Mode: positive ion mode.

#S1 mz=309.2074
strong (>30%): 309.2088 [C18H29O4+ (precursor)] 221.1188 [C13H17O3+ (C5H12O lost)] 253.1444 [C14H21O4+ (C4H8 lost)]
medium (5-30%): 115.0375 [C5H7O3+ (C13H22O lost)] 277.1870 175.1109 [C12H15O+ (C6H14O3 lost)] 239.1308 222.1179 85.0254 161.0930 193.1220 [C12H17O2+ (C6H12O2 lost)] 166.0615 109.0807 165.0528 [C9H9O3+ (C9H20O lost)] 165.0886 177.0914 [C11H13O2+ (C7H16O2 lost)] 254.1543 165.1355
Identity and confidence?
Tentative composition C18H29O4+. This scan alone may not settle the call. Estimated probability 0.73. RT = 5.9 min

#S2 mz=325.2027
strong (>30%): 269.1361 [C14H21O5+ (C4H8 lost)] 237.1090 [C13H17O4+ (C5H12O lost)] 209.1192 [C12H17O3+ (C6H12O2 lost)] 325.2029 293.1711 [C17H25O4+ (CH4O lost)] 238.1166
medium (5-30%): 181.0584 211.1234 244.1352 307.2096 252.1193 308.1693 138.0522 213.1465 [C12H21O3+ (C6H8O2 lost)] 294.1649 320.7208 270.1436 270.0970
Annotation?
C18H29O5+; most likely C18H28O5 as [M+H]+. No structure assigned. This scan alone may not settle the call. Estimated probability 0.76. RT = 5.6 min

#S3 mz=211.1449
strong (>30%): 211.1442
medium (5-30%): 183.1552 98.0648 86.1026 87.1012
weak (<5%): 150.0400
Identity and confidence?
Tentative composition C11H19N2O2+. This scan alone may not settle the call. RT = 6.2 min

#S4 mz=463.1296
strong (>30%): 223.0683 297.0840 299.0569
medium (5-30%): 257.1648 301.0586 225.0337 355.0832 167.0571 201.8484 224.8530 444.3831 207.0377 209.0065 429.1025 [C22H19F2N2O3S+ (CH3F lost)] 355.0603 227.0204 224.0694 300.0626
Annotation?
Tentative composition C23H22F3N2O3S+. This scan alone may not settle the call. Estimated probability 0.87. RT = 7.1 min

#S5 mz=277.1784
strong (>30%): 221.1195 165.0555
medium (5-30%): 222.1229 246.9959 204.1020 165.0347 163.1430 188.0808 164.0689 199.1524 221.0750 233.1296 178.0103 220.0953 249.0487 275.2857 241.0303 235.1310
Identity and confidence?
Tentative composition C17H25O3+. This scan alone may not settle the call. RT = 5.6 min

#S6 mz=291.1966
strong (>30%): 249.1819 [C16H25O2+ (C2H2O lost)] 291.1925 [C18H27O3+ (precursor)]
medium (5-30%): 249.1587 175.1208 217.1391 250.1903 240.1346 285.1713 109.0958 218.0480 231.1419 234.1655 217.1843 176.0797 211.2053 223.0140 253.0291
Identity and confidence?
C18H27O3+; most likely C18H26O3 as [M+H]+. No structure assigned. This scan alone may not settle the call. Estimated probability 0.74. RT = 5.7 min.
Chance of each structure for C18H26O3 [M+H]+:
Octinoxate, CCCCC(CC)COC(=O)C=Cc1ccc(OC)cc1: 0.26
COc1cc(C)c(OC(C)=O)c2c1C(C)CCC2C(C)C: 0.03
other: 0.71

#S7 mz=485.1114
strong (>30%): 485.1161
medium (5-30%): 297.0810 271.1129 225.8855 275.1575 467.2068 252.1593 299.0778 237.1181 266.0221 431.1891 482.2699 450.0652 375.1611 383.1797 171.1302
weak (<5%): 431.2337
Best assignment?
Tentative composition C23H21F3N2NaO3S+. This ion alone may not settle the call. RT = 7.1 min

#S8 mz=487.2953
strong (>30%): 487.2910 [C29H44O4P+ (precursor)] 431.2336 [C25H36O4P+ (C4H8 lost)] 375.1725 [C21H28O4P+ (C8H16 lost)] 263.0486 319.1085 [C17H20O4P+ (C12H24 lost)]
medium (5-30%): 432.2362 376.1747 320.1065 264.0500
weak (<5%): 431.1284 377.1691 450.2458 393.1843 165.0546 319.0529 445.0381 449.2550 320.0599
What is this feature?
Tentatively CC(C)(C)c1cc2c(c(C(C)(C)C)c1)OP(=O)(O)Oc1c(cc(C(C)(C)C)cc1C(C)(C)C)C2 (C29H43O4P, [M+H]+). Likely class: Organic phosphoric acids and derivatives. Estimated probability 0.55. RT = 6.9 min.
Chance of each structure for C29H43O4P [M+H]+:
CC(C)(C)c1cc2c(c(C(C)(C)C)c1)OP(=O)(O)Oc1c(cc(C(C)(C)C)cc1C(C)(C)C)C2: 0.55
COP1(=O)Oc2c(cc(C(C)(C)C)cc2C(C)(C)C)-c2cc(C(C)(C)C)cc(C(C)(C)C)c2O1: 0.03
CC(C)(C)c1cc(C(C)(C)C)c2cc1Cc1cc(c(C(C)(C)C)cc1C(C)(C)C)OP(=O)(O)O2: 0.03
other: 0.39

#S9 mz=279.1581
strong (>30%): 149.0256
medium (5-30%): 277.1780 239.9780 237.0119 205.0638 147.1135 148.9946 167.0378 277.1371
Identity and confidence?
C16H23O4+; most likely C16H22O4 as [M+H]+. No structure assigned. Some main peaks are unassigned, so the spectrum may be mixed. RT = 6.3 min

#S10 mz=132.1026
strong (>30%): 132.1029 [C6H14NO2+ (precursor)]
medium (5-30%): 86.0944 [C5H12N+ (CH2O2 lost)] 114.0555
What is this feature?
C6H14NO2+; most likely C6H13NO2 as [M+H]+. No structure assigned. This scan alone may not settle the call. Estimated probability 0.88. RT = 7.2 min.
Chance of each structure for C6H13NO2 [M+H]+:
Leucine, CC(C)CC(N)C(=O)O: 0.33
Isoleucine, CCC(C)C(N)C(=O)O: 0.11
other: 0.56

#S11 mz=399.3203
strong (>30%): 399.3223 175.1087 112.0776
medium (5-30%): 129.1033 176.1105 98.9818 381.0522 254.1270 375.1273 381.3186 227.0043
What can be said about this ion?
Tentative composition C22H43N2O4+. This scan alone may not settle the call. RT = 6.0 min

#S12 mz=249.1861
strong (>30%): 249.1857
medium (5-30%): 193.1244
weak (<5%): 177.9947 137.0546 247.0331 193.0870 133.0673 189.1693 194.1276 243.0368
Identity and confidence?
Tentative composition C16H25O2+. This scan alone may not settle the call. RT = 5.9 min

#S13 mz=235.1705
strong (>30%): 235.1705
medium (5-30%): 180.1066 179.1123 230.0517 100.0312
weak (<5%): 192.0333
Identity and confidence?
Ion formula C15H23O2+; adduct and structure open. This scan alone may not settle the call. RT = 5.9 min

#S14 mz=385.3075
strong (>30%): 385.3065 [C21H41N2O4+ (precursor)] 175.1060 [C7H15N2O3+]
medium (5-30%): 367.2963 [C21H39N2O3+ (H2O lost)] 112.0775 115.0857 [C5H11N2O+] 176.1109 129.1049 325.2899 95.0863 [C7H11+] 357.2162 263.2343 368.2986 139.0856 [C7H11N2O+] 314.2126 287.2505 [C19H31N2+ (C2H10O4 lost)] 305.0337 215.0729 308.0800
What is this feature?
Tentative composition C21H41N2O4+. This scan alone may not settle the call. Estimated probability 0.78. RT = 5.8 min

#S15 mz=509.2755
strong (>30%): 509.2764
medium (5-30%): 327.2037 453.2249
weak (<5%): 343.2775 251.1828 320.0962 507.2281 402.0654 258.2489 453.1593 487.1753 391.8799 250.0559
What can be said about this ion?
Tentative composition C29H43NaO4P+. This ion alone may not settle the call. RT = 6.9 min

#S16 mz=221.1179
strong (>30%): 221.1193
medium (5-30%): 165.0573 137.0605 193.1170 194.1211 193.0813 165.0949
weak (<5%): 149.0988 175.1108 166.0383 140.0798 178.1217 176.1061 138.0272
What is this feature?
Tentative composition C13H17O3+. This scan alone may not settle the call. RT = 5.7 min

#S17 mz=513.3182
strong (>30%): 341.3043 [C21H41O3+ (C3H9O6P lost)]
medium (5-30%): 477.3036 342.3063 422.2401 200.1498 116.0696 211.1414 247.0650 155.0138 245.1239 313.1136 496.3124 511.2752 197.1259 333.1826 495.3167
weak (<5%): 495.2494 468.2125
Annotation?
Likely the lipid LPG 18:0 (C24H49O9P, [M+H]+). Estimated probability 0.77. RT = 6.8 min

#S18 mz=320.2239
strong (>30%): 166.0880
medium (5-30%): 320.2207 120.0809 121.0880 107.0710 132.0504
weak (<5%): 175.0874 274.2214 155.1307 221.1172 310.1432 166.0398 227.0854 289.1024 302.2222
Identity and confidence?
Ion formula C19H30NO3+; adduct and structure open. This scan alone may not settle the call. Some main peaks are unassigned, so the spectrum may be mixed. RT = 5.7 min

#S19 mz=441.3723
strong (>30%): 441.3677 [C25H49N2O4+ (precursor)] 175.1075 [C7H15N2O3+] 112.0739 [C6H10NO+]
medium (5-30%): 359.2551 133.0972 [C5H13N2O2+] 155.0098 176.1105 116.0600 223.1492 [C17H19+]
What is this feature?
[M+H]+ of C25H48N2O4; a weak lead is 6-(dodecanoylamino)-2-(heptanoylamino)hexanoic acid, CCCCCCCCCCCC(=O)NCCCCC(NC(=O)CCCCCC)C(=O)O or something close to it. Likely class: Carboxylic acids and derivatives. This scan alone may not settle the call. Estimated probability 0.51. RT = 7.0 min

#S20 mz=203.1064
strong (>30%): 161.0953 [C11H13O+ (C2H2O lost)]
medium (5-30%): 175.1081 167.1421 162.1051 145.0676 188.0747
weak (<5%): 132.0893 162.1690
Identity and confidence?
Ion formula C13H15O2+; adduct and structure open. This scan alone may not settle the call. Estimated probability 0.98. RT = 6.1 min

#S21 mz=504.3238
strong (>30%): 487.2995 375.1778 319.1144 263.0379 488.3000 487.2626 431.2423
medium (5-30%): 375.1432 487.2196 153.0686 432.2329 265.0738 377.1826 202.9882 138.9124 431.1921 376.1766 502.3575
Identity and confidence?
Tentative composition C29H47NO4P+. This ion alone may not settle the call. Some main peaks are unassigned, so the spectrum may be mixed. RT = 6.9 min

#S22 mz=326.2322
strong (>30%): 309.2084 [C18H29O4+ (NH3 lost)]
medium (5-30%): 310.2225 221.1198 179.1030 213.1616 [C16H21+ (C2H11NO4 lost)] 285.2718 304.0826 303.1265 291.7675 175.1052 307.2447 253.1437 [C14H21O4+ (C4H11N lost)]
weak (<5%): 186.1645 175.1337
Annotation?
Tentative composition C18H32NO4+. This scan alone may not settle the call. Estimated probability 0.79. RT = 5.9 min

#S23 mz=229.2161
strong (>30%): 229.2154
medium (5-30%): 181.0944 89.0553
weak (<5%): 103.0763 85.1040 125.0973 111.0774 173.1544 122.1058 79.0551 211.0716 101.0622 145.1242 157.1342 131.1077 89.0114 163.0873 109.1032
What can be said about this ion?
C14H29O2+; most likely C14H28O2 as [M+H]+. No structure assigned. RT = 7.0 min

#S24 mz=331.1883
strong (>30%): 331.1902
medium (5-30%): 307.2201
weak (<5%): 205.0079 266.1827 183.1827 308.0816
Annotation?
Tentative composition C18H28NaO4+. This ion alone may not settle the call. RT = 5.9 min

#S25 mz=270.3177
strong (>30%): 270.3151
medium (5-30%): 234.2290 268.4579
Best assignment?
Tentative composition C18H40N+. This scan alone may not settle the call. RT = 6.5 min

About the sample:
Organism or sample type: Staphylococcus epidermidis
Mass spectrometer: maXis
Study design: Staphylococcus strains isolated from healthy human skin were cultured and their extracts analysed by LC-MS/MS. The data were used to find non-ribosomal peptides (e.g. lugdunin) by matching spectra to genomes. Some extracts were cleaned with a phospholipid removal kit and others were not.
Setting: healthy human skin isolate
Medium: Tryptic Soy Broth
Extract: methanol
Material: bacterial culture supernatant extract
Title: Staphylococcus healthy skin isolates
MassIVE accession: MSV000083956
